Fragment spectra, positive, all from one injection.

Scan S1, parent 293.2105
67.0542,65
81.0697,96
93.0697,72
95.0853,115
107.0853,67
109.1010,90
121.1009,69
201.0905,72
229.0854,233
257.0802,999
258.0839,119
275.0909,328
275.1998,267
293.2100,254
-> Ion formula C18H29O3+; adduct and structure open. Much of the strong signal is not assigned to this ion. tR 248 s.

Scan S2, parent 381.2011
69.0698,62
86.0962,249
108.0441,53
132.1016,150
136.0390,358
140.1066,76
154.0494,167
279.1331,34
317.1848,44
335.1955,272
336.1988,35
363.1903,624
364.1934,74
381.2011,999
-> Ion formula probably C19H29N2O6+. This scan alone may not settle the call. Confidence 0.72. tR 247 s.
Annotated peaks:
381.2011: C19H29N2O6+ (precursor)
363.1903: C19H27N2O5+ loss of H2O
335.1955: C18H27N2O4+ loss of CH2O2
317.1848: C18H25N2O3+ loss of CH2O2 + H2O
279.1331: C14H19N2O4+ loss of C5H10O2
154.0494: C7H8NO3+
140.1066: C8H14NO+
136.0390: C7H6NO2+
132.1016: C6H14NO2+
108.0441: C6H6NO+
86.0962: C5H12N+
69.0698: C5H9+

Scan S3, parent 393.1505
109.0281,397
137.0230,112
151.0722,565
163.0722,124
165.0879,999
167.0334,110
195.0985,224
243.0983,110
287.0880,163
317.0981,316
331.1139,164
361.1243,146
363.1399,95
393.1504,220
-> Formula candidates: C18H26NaO8+, score 0.33. Neutral losses: CH4O to 361.1243. Low-mass fragments fit 109.0281 C6H5O2+. tR 246 s.

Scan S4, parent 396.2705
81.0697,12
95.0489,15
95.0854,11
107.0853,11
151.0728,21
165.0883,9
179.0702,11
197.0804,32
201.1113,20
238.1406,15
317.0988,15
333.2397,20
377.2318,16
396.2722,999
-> Ion formula probably C20H39NNaO5+. Another ion of the same compound would help confirm this. Confidence 0.70. tR 247 s.
Annotated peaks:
396.2722: C20H39NNaO5+ (precursor)
333.2397: C19H34NaO3+ loss of CH5NO2
238.1406: C11H21NNaO3+ loss of C9H18O2
201.1113: C10H17O4+ loss of C10H22NNaO
197.0804: C10H13O4+ loss of C10H26NNaO
179.0702: C10H11O3+
165.0883: C8H14NaO2+
151.0728: C7H12NaO2+
107.0853: C8H11+
95.0854: C7H11+
95.0489: C6H7O+
81.0697: C6H9+

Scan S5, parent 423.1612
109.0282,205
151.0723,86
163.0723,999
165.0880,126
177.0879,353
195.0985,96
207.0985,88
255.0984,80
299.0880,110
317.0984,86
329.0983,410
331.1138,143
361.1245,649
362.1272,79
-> Formula candidates: C19H28NaO9+, score 0.36. Low-mass fragments fit 109.0282 C6H5O2+. tR 246 s.

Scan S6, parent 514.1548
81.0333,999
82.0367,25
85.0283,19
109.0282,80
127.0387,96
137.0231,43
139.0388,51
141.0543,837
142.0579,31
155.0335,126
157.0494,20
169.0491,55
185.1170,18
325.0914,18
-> Ion formula probably C22H28NO13+. Confidence 0.72. tR 248 s.
Annotated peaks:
169.0491: C8H9O4+
155.0335: C7H7O4+
141.0543: C7H9O3+
139.0388: C7H7O3+
137.0231: C7H5O3+
127.0387: C6H7O3+
109.0282: C6H5O2+
81.0333: C5H5O+

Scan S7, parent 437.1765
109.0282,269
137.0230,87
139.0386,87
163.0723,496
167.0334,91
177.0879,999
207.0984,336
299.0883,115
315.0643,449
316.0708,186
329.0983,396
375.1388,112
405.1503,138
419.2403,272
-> Ion formula probably C20H30NaO9+. This scan alone may not settle the call. Confidence 0.81. tR 247 s.
Annotated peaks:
405.1503: C19H26NaO8+ loss of CH4O
207.0984: C10H16NaO3+
177.0879: C9H14NaO2+
167.0334: C8H7O4+
163.0723: C8H12NaO2+
139.0386: C7H7O3+
137.0230: C7H5O3+
109.0282: C6H5O2+

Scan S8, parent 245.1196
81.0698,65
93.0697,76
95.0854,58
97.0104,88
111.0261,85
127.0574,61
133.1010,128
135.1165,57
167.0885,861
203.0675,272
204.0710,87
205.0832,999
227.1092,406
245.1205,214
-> Ion formula C12H21O3S+; adduct and structure open. Confidence 0.99. tR 248 s.
Annotated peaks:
245.1205: C12H21O3S+ (precursor)
227.1092: C12H19O2S+ loss of H2O
167.0885: C10H15S+ loss of C2H6O3
135.1165: C10H15+ loss of C2H6O3S
133.1010: C10H13+ loss of C2H8O3S
127.0574: C7H11S+ loss of C5H10O3
111.0261: C6H7S+ loss of C6H14O3
97.0104: C5H5S+ loss of C7H16O3
95.0854: C7H11+ loss of C5H10O3S
93.0697: C7H9+ loss of C5H12O3S
81.0698: C6H9+ loss of C6H12O3S

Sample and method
Organism or sample type: Alternaria
MS platform: Q Exactive
Time: 3 weeks
Method: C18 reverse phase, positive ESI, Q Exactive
Material: fungal culture extract
Extract: ethyl acetate
Study: Chemical and Genetic Fungal Diversity
Accession: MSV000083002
